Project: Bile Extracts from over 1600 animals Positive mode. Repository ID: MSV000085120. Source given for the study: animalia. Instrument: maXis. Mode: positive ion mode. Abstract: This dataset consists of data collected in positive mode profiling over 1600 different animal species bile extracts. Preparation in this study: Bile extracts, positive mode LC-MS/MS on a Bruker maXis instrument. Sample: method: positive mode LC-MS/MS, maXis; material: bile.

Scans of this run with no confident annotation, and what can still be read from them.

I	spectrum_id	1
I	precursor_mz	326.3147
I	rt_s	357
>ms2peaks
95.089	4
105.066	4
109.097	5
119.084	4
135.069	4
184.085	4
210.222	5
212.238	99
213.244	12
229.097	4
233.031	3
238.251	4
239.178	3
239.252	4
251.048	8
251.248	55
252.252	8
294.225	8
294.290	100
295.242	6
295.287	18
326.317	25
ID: Precursor loses CH4O to 294.290. Candidate ion formulas, none certain: C19H40N3O+ 0.33. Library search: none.

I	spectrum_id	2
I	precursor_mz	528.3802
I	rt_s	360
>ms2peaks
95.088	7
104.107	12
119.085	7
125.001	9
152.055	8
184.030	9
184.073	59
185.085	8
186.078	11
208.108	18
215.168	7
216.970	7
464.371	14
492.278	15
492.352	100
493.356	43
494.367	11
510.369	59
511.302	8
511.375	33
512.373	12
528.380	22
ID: Precursor loses H2O to 510.369. Fragments with one fitting formula: 104.107 C5H14NO+. No formula scored well. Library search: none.

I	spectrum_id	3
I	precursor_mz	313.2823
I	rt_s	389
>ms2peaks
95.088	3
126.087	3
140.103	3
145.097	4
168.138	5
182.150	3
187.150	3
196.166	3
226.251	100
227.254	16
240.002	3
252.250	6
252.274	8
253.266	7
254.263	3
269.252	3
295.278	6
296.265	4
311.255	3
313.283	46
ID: Candidate ion formulas, none certain: C18H37N2O2+ 0.16. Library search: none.
